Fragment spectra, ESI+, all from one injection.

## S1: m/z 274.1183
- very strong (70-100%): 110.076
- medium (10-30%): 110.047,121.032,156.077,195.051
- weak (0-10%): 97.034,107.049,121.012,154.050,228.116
Tentative composition C14H16N3O3+. Some main peaks are unassigned, so the spectrum may be mixed. tR 0.8 min.

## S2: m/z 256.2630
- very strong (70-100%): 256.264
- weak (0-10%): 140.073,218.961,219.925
Tentative composition C16H34NO+. tR 0.1 min.

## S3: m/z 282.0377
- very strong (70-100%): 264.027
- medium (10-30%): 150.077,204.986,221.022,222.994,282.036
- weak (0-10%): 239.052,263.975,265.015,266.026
Losses from the precursor: H2O to 264.027. Formula candidates: C8H13NO8P+ (48% of fragment height). If right, neutral C8H12NO8P, [M+H]+. Assuming C8H13NO8P+: main product ions: 264.027 C8H11NO7P+, 221.022 C7H10O6P+, 150.077 C5H12NO4+. tR 0.5 min.

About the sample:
Source given for the study: animalia
Instrument: maXis
Preparation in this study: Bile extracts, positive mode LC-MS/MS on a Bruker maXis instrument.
Method: positive mode LC-MS/MS, maXis
Material: bile
Dataset: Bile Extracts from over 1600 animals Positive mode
